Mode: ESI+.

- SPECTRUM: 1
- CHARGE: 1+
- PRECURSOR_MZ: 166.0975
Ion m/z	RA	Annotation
124.0870	100	C6H10N3+ loss of C2H2O
125.0821	97
166.0973	72	C8H12N3O+ precursor
122.0714	64	C6H8N3+ loss of C2H4O
83.0606	36	C4H7N2+ loss of C4H5NO
148.0869	27	C8H10N3+ loss of H2O
149.0817	6
123.0918	6	C7H11N2+ loss of HNCO
138.1025	5	C7H12N3+ loss of CO
120.0805	4
END
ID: C8H12N3O+; most likely C8H11N3O as [M+H]+. No structure assigned. RT 10.4 min.
Structure candidates for C8H11N3O [M+H]+, most likely first: 5% N-[(2-methylpyrimidin-4-yl)methyl]acetamide, CC(=O)NCc1ccnc(C)n1; 5% CC(=O)Cc1cnc(C)nc1N (in silico); 3% Cc1ncc(CCC=O)c(N)n1 (in silico); 87% not listed

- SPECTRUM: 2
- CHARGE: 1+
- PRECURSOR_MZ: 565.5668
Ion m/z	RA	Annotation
282.2782	100	C18H36NO+
310.3091	73	C20H40NO+
309.3260	31	C20H41N2+
281.2951	22	C18H37N2+
299.3035	22
327.3369	17	C20H43N2O+
282.2483	9
270.1443	6
565.5702	5	C36H73N2O2+ precursor
555.3513	5
172.2030	5
156.8474	4
124.0060	4
END
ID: [M+H]+ of C36H72N2O2; probably N-[2-(hexadecanoylamino)ethyl]octadecanamide, CCCCCCCCCCCCCCCCCC(=O)NCCNC(=O)CCCCCCCCCCCCCCC or a near isomer. Likely class: Fatty Acyls. RT 10.1 min.
Structure candidates for C36H72N2O2 [M+H]+, most likely first: 73% N-[2-(hexadecanoylamino)ethyl]octadecanamide, CCCCCCCCCCCCCCCCCC(=O)NCCNC(=O)CCCCCCCCCCCCCCC; 27% not listed

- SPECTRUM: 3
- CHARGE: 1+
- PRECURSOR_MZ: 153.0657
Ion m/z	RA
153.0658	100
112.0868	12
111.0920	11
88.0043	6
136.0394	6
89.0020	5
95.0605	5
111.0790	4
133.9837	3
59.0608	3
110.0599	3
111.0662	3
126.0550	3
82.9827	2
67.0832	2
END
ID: Ion formula probably C7H9N2O2+. RT 10.6 min.

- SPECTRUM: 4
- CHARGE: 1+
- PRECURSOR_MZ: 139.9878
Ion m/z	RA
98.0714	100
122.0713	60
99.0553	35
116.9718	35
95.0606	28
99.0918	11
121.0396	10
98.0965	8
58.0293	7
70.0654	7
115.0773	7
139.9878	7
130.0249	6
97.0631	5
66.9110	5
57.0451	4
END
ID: No formula scored well. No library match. RT 10.3 min.

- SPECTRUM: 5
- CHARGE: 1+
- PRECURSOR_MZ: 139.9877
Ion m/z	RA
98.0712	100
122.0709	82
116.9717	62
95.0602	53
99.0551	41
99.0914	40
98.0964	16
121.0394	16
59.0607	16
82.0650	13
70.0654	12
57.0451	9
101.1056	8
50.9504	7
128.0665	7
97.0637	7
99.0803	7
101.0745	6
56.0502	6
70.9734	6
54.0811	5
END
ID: No formula scored well. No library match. RT 10.8 min.

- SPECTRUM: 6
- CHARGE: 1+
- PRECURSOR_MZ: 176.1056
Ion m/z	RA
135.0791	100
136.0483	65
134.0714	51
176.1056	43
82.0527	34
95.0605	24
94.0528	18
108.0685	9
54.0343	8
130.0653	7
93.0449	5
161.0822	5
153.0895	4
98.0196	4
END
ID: Ion formula probably C11H14NO+. This spectrum alone may not be enough to confirm it. RT 10.5 min.

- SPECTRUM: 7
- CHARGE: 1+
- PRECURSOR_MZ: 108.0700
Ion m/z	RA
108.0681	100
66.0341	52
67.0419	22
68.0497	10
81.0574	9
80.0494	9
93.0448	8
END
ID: Fragments with one fitting formula: 93.0448 C5H5N2+, 80.0494 C5H6N+, 68.0497 C4H6N+, 66.0341 C4H4N+. No formula scored well. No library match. RT 10.2 min.

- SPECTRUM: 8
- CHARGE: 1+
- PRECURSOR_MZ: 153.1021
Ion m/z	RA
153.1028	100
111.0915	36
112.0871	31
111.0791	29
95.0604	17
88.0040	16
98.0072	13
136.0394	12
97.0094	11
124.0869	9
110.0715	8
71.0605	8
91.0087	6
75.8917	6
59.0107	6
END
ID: Ion formula probably C8H13N2O+. RT 10.6 min.

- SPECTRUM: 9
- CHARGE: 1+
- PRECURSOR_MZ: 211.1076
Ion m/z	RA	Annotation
211.1077	100	C10H15N2O3+ precursor
194.0923	27
70.0652	12	C4H8N+ loss of C6H7NO3
86.0603	7	C4H8NO+ loss of C6H7NO2
98.0602	5	C5H8NO+ loss of C5H7NO2
97.0639	5	C6H9O+ loss of C4H6N2O2
END
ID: C10H15N2O3+; most likely C10H14N2O3 as [M+H]+. No structure assigned. Likely class: Carboxylic acids and derivatives. RT 10.5 min.
Structure candidates for C10H14N2O3 [M+H]+, most likely first: 26% Cyclic-Pro-hyp, O=C1C2CC(O)CN2C(=O)C2CCCN12; 8% Pelopurin A, O=C1C2CCCN2C(=O)C2(O)CCCN12; 66% not listed

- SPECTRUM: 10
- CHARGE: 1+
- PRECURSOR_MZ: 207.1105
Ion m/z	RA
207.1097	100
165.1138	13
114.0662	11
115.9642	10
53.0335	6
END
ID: Ion formula probably C9H16N2NaO2+. Another ion of the same compound would help confirm this. RT 10.5 min.

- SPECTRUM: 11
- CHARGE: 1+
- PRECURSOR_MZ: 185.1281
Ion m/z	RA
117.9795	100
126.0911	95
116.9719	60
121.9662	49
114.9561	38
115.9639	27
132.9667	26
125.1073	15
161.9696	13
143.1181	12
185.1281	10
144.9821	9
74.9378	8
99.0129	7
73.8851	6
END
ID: The ion is C9H17N2O2+. Some main peaks are unassigned, so the spectrum may be mixed. RT 10.2 min.

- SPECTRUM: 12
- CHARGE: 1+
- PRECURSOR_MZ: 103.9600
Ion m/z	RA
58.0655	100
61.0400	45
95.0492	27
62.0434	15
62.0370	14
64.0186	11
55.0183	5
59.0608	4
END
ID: No formula scored well. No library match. RT 10.7 min.

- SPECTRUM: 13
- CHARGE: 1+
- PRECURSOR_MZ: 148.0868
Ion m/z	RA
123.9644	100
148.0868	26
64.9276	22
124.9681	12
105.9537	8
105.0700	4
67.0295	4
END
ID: Ion formula probably C8H10N3+. Another ion of the same compound would help confirm this. Some main peaks are unassigned, so the spectrum may be mixed. RT 10.4 min.

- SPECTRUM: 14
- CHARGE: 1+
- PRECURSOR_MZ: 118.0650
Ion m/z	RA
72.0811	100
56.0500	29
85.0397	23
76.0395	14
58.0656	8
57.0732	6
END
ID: The ion is C8H8N+. A better scan would help confirm this. RT 10.3 min.

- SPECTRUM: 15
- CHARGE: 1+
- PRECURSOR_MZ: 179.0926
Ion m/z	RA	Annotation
105.0334	100
137.0815	8	C6H9N4+ loss of C2H2O
END
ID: C8H11N4O+; most likely C8H10N4O as [M+H]+. No structure assigned. A better scan would help confirm this. RT 10.7 min.
Structure candidates for C8H10N4O [M+H]+, most likely first: 33% N-(diaminomethylideneamino)benzamide, NC(N)=NNC(=O)c1ccccc1; 9% N-[(E)-C-aminocarbonohydrazonoyl]benzamide, NN=C(N)NC(=O)c1ccccc1; 58% not listed

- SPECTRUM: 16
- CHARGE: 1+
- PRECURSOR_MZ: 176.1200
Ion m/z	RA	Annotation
135.0791	100	C7H9N3+•
136.0483	97
176.1181	80	C10H14N3+ precursor
134.0711	57	C7H8N3+ loss of C3H6
95.0603	41	C5H7N2+ loss of C5H7N
82.0527	35
94.0527	26	C5H6N2+•
135.0902	16
158.0706	9
130.1224	8
120.0552	7	C6H6N3+ loss of C4H8
114.8463	6
END
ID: C10H14N3+; most likely C10H13N3 as [M+H]+. No structure assigned. RT 10.5 min.

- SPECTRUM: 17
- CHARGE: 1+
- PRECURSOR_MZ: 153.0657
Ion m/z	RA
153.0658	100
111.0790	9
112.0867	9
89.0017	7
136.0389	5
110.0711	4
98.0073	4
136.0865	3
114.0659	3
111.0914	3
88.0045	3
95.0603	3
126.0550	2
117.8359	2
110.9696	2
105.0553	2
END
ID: C7H9N2O2+; most likely C7H8N2O2 as [M+H]+. No structure assigned. RT 10.1 min.

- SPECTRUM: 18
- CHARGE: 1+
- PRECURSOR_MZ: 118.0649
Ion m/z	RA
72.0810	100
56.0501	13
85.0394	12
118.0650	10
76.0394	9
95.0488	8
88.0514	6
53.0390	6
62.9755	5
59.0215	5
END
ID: The ion is C8H8N+. A better scan would help confirm this. Some main peaks are unassigned, so the spectrum may be mixed. RT 10.8 min.

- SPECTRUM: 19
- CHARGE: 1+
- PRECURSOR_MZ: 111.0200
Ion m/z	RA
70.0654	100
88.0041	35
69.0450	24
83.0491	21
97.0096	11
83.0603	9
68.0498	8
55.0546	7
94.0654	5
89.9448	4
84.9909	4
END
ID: No formula scored well. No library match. RT 10.4 min.

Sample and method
Organism or sample type: Homo sapiens
Instrument: Q Exactive
Preparation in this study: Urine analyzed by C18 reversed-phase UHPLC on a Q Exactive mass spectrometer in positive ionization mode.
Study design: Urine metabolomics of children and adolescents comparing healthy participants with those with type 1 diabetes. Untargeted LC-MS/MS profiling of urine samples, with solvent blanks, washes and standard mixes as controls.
Run details: material: urine; method: C18 RP-UHPLC positive mode, Q Exactive; clinical group: healthy
Data set: SEED Grants - - Urine
